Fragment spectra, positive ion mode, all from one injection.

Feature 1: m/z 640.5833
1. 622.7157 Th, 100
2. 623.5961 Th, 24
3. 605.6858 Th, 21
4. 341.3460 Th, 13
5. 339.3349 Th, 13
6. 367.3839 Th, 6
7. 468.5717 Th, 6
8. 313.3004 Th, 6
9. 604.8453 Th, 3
Ion formula probably C39H78NO5+. Much of the strong signal is not assigned to this ion. Retention 3812 s.

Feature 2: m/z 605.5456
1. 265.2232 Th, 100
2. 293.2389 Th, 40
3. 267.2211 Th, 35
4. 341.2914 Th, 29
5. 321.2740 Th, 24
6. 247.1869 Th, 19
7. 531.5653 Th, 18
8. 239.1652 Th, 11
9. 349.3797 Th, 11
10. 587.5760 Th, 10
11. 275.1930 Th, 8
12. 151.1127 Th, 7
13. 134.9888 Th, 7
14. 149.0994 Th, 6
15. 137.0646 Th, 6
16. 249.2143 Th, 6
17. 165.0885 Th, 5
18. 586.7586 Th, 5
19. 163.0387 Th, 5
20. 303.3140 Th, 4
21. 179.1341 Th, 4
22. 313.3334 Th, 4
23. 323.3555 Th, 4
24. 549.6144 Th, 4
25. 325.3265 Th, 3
Composition C39H73O4+; not identified further. This scan alone may not settle the call. Retention 3814 s.

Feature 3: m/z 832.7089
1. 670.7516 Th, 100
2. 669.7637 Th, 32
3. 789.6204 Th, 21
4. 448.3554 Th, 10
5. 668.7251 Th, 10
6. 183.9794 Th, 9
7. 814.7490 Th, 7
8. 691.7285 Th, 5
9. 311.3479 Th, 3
Ion formula probably C48H96NO9+. The selected precursor is its M+2 isotope peak. Retention 3817 s.

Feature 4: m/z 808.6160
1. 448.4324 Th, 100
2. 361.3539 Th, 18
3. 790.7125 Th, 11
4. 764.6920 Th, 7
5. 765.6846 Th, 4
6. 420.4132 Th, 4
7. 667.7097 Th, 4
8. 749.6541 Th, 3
Composition C47H87NO7P+; not identified further. This scan alone may not settle the call. Retention 3817 s.

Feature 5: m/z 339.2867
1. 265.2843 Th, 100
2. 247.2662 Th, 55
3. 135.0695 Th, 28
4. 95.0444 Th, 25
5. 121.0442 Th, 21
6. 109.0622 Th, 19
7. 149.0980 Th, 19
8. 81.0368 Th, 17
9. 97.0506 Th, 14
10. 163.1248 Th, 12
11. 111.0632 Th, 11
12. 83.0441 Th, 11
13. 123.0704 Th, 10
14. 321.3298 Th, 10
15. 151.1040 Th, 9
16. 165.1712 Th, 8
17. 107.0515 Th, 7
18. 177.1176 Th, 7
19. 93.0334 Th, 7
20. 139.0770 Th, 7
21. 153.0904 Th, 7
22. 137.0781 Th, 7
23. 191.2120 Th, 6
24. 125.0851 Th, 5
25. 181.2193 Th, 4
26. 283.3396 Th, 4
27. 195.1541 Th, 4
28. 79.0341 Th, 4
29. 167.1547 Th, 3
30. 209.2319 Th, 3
Ion formula probably C21H39O3+. This scan alone may not settle the call. Much of the strong signal is not assigned to this ion. Retention 3820 s.

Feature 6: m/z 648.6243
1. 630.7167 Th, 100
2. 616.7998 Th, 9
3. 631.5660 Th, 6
Composition C42H82NO3+; not identified further. This scan alone may not settle the call. Much of the strong signal is not assigned to this ion. Retention 3833 s.

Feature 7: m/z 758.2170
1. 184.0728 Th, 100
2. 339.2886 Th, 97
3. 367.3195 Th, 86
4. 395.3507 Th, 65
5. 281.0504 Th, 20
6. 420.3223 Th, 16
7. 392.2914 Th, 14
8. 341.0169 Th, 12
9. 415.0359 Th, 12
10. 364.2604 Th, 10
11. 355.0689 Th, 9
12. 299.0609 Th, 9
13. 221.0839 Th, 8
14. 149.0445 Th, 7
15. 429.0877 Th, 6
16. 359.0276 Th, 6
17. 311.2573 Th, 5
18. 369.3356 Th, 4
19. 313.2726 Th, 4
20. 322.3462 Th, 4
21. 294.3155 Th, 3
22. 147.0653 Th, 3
Likely siloxane background ion. This scan alone may not settle the call. (p = 0.93). Retention 3833 s.

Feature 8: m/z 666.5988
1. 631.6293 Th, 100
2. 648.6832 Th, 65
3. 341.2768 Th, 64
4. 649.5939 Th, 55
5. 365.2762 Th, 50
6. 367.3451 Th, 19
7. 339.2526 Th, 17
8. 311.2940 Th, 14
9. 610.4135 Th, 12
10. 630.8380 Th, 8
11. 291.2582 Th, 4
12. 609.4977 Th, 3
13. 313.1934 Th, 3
Ion formula probably C41H80NO5+. Much of the strong signal is not assigned to this ion. Retention 3836 s.

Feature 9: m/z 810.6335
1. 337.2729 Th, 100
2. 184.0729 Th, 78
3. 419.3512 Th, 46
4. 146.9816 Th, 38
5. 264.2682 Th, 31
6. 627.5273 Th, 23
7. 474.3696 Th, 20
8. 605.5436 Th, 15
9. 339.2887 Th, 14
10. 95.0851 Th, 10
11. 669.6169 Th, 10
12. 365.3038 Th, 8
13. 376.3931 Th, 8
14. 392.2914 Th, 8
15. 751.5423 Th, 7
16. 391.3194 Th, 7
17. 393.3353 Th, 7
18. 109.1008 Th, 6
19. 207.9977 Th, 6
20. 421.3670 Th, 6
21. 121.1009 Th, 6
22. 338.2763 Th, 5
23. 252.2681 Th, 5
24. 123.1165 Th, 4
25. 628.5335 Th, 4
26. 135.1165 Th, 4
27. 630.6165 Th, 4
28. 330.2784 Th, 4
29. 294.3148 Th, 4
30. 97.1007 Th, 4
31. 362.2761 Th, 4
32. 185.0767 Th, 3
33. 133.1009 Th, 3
Ion formula probably C47H89NO7P+. (p = 0.59). Retention 3837 s.
Peak formulas, by exact mass: m/z 95.0851 C7H11+; m/z 109.1008 C8H13+; m/z 121.1009 C9H13+; m/z 123.1165 C9H15+; m/z 135.1165 C10H15+; m/z 184.0729 C5H15NO4P+; m/z 252.2681 C17H34N+; m/z 264.2682 C18H34N+; m/z 337.2729 C21H37O3+; m/z 339.2887 C21H39O3+; m/z 365.3038 C23H41O3+; m/z 376.3931 C26H50N+; m/z 391.3194 C25H43O3+; m/z 392.2914 C20H43NO4P+; m/z 393.3353 C25H45O3+; m/z 419.3512 C27H47O3+; m/z 421.3670 C27H49O3+; m/z 474.3696 C26H53NO4P+; m/z 669.6169 C45H81O3+ (loss of C2H8NO4P)

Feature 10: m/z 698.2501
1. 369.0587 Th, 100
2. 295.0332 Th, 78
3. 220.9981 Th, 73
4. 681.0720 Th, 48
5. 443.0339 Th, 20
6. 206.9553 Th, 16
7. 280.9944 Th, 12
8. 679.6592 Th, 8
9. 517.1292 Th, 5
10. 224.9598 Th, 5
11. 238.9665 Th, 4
Likely siloxane background ion. This scan alone may not settle the call. (p = 0.93). Retention 3841 s.

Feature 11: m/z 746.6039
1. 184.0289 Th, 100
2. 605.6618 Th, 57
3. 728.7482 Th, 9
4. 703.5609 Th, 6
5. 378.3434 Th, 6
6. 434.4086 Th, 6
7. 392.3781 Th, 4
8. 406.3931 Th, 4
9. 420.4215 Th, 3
Ion formula probably C42H85NO7P+. This scan alone may not settle the call. (p = 0.66). Retention 3844 s.
Peak formulas, by exact mass: m/z 184.0289 C8H9O3P+•; m/z 703.5609 C40H80O7P+ (loss of C2H5N)

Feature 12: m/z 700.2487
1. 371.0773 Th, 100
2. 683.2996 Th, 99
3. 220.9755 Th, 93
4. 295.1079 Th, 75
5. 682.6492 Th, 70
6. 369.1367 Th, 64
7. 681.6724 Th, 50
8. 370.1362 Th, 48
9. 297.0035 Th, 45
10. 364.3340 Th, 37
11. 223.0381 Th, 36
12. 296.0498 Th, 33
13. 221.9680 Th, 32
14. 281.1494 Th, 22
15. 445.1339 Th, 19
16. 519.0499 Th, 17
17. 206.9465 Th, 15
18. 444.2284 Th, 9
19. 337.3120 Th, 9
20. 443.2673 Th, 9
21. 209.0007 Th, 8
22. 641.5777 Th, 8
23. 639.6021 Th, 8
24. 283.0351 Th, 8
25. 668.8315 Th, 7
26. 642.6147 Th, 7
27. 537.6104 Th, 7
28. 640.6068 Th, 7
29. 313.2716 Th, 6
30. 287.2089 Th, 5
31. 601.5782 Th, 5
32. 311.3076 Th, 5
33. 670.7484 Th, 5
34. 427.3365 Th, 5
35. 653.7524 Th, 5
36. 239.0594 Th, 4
Likely siloxane background ion. This scan alone may not settle the call. (p = 0.93). Retention 3845 s.

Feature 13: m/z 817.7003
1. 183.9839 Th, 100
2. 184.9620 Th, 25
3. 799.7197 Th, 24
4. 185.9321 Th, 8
Ion formula probably C47H96N2O6P+. The selected precursor is its M+2 isotope peak. Retention 3846 s.

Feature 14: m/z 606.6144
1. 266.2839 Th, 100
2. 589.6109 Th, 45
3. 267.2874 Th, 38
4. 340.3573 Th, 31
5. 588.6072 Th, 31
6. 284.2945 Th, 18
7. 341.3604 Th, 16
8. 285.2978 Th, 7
Ion C40H80NO2+, likely [M+H]+ of C40H79NO2; structure open. (p = 0.89). Retention 3853 s.
Peak formulas, by exact mass: m/z 266.2839 C18H36N+; m/z 284.2945 C18H38NO+; m/z 340.3573 C22H46NO+; m/z 588.6072 C40H78NO+ (loss of H2O)
Chance of each structure for C40H79NO2 [M+H]+: N-[(E,2S,3R)-3-hydroxyoctadec-4-en-2-yl]docosanamide, CCCCCCCCCCCCCC=CC(O)C(C)NC(=O)CCCCCCCCCCCCCCCCCCCCC: 0.30; something else: 0.70

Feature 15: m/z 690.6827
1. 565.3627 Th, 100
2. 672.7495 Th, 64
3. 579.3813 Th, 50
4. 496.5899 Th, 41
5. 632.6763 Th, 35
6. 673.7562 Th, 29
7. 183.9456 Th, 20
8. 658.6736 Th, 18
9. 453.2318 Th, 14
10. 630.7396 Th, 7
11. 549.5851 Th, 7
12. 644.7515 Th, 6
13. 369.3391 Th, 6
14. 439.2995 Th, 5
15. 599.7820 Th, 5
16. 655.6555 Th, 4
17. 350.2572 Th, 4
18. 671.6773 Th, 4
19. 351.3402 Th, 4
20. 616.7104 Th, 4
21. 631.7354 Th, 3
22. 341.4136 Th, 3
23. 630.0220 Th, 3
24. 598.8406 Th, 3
Likely inorganic or metal-containing ion. (p = 0.65). Retention 3855 s.

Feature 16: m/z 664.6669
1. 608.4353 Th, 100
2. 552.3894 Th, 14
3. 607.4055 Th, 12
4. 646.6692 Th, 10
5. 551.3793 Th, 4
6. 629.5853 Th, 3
Likely inorganic or metal-containing ion. This scan alone may not settle the call. (p = 0.78). Retention 3856 s.

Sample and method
Species: Homo sapiens
MS platform: LTQ Orbitrap Velos
Preparation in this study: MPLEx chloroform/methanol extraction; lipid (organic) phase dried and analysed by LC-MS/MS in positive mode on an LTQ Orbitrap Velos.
Treatment: MERS-CoV delta35 mutant infection
Method: lipidomics, positive mode
Time: 0 hours
Material: Calu-3 2B4 cells
Data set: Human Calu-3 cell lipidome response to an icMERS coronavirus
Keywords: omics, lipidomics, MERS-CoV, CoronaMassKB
